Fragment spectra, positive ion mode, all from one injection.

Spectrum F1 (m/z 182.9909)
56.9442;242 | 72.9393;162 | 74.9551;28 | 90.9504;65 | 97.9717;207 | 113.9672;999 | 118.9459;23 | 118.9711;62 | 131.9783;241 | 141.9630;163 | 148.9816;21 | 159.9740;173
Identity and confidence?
Reads as inorganic or metal-containing ion. Estimated probability 0.80. Elutes at 7.3 min.

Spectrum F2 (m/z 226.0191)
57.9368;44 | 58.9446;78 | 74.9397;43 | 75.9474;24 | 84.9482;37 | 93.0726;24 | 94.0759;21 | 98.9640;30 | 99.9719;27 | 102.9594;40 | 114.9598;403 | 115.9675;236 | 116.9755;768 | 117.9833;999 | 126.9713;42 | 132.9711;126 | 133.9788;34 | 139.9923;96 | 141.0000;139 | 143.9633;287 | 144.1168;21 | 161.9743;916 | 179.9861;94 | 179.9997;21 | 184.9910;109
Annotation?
Reads as inorganic or metal-containing ion. Estimated probability 0.80. Elutes at 7.3 min.

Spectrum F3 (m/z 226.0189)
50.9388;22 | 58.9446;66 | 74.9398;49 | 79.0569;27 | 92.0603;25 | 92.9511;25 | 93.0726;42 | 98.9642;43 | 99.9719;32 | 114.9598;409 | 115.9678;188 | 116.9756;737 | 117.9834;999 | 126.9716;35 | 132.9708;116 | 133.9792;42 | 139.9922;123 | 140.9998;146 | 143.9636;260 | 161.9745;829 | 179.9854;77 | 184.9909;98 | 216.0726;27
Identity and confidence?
Reads as inorganic or metal-containing ion. Estimated probability 0.80. Elutes at 7.3 min.

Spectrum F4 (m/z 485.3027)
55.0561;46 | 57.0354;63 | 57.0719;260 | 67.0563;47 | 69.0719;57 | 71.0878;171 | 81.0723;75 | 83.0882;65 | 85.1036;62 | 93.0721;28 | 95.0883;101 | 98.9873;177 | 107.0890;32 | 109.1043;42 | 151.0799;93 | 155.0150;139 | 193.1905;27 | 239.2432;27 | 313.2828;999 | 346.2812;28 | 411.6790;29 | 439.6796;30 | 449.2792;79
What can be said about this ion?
Ion formula probably C24H47NaO6P+. This ion alone may not settle the call. Elutes at 7.3 min.

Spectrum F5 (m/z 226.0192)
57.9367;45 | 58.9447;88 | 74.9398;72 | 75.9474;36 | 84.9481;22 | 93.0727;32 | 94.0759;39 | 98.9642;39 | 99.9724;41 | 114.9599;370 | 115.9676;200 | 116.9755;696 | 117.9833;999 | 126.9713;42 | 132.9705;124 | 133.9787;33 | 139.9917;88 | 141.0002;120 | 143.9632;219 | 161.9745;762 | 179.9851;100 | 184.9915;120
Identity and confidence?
Reads as inorganic or metal-containing ion. Estimated probability 0.80. Elutes at 7.5 min.

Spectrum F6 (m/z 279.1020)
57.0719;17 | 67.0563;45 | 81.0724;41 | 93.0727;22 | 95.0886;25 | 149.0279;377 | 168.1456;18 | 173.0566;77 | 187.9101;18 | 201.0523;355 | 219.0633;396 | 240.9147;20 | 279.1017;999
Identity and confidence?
Ion formula probably C18H15O3+. A better scan would help confirm this. Much of the strong signal is not assigned to this ion. Elutes at 7.3 min.

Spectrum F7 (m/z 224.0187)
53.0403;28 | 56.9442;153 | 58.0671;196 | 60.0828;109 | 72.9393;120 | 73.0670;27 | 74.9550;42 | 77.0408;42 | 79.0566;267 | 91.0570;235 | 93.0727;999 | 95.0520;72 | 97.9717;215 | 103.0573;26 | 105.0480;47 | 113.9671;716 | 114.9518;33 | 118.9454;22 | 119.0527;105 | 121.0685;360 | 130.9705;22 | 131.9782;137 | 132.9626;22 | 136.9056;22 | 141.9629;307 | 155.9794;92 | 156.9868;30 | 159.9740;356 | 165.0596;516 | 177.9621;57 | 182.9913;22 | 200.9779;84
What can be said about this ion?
Ion formula probably C10H10NOS2+. This spectrum alone may not be enough to confirm it. Much of the strong signal is not assigned to this ion. Elutes at 7.4 min.

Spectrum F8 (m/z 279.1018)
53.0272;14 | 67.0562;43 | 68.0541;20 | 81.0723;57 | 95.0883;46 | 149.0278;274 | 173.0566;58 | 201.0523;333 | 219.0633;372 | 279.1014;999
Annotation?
Ion formula probably C18H15O3+. A better scan would help confirm this. Elutes at 7.3 min.

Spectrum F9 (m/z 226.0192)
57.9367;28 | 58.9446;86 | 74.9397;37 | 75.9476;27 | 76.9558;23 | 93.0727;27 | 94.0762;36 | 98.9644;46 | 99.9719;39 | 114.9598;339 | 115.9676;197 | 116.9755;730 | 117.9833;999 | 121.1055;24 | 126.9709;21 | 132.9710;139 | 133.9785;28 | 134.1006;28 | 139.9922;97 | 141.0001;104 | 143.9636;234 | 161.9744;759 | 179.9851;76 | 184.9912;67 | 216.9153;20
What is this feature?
Reads as inorganic or metal-containing ion. Estimated probability 0.80. Elutes at 7.2 min.

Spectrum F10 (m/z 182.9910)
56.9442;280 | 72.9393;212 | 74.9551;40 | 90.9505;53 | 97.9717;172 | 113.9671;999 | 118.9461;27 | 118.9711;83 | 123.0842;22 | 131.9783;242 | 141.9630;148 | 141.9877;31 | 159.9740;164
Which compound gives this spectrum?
Reads as inorganic or metal-containing ion. Estimated probability 0.80. Elutes at 7.4 min.

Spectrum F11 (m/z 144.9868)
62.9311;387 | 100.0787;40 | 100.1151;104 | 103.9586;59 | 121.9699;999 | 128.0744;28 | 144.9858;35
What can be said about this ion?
Reads as inorganic or metal-containing ion. Estimated probability 0.80. Elutes at 7.5 min.

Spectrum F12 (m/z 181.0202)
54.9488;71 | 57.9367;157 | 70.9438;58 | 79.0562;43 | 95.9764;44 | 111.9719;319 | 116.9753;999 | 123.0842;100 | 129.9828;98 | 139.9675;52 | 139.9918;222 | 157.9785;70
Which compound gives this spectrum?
Reads as inorganic or metal-containing ion. Estimated probability 0.80. Elutes at 7.5 min.

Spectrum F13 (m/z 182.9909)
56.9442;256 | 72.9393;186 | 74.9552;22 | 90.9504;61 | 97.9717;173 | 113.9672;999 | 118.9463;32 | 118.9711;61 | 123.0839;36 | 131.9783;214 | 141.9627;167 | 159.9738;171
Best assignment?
Reads as inorganic or metal-containing ion. Estimated probability 0.80. Elutes at 7.3 min.

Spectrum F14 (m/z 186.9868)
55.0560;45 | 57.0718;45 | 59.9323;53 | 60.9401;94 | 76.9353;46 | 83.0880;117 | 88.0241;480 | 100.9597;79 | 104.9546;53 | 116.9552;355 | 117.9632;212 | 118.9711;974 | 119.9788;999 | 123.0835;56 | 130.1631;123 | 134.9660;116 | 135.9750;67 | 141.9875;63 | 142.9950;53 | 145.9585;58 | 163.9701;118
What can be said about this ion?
Reads as inorganic or metal-containing ion. Estimated probability 0.80. Elutes at 7.4 min.

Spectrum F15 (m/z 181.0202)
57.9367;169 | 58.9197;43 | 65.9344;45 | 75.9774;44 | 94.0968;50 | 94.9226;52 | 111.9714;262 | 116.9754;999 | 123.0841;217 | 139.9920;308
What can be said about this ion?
Reads as inorganic or metal-containing ion. Estimated probability 0.80. Elutes at 7.2 min.

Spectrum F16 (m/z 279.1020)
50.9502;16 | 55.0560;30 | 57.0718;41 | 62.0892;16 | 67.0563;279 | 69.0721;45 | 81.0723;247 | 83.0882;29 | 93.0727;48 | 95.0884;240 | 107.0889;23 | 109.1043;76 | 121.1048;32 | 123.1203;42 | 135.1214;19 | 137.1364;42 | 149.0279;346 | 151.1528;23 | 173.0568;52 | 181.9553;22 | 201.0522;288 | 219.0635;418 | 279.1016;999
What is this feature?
Ion formula probably C18H15O3+. A better scan would help confirm this. Much of the strong signal is not assigned to this ion. Elutes at 7.5 min.

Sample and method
Species: Mus musculus
Mass spectrometer: Q Exactive
Study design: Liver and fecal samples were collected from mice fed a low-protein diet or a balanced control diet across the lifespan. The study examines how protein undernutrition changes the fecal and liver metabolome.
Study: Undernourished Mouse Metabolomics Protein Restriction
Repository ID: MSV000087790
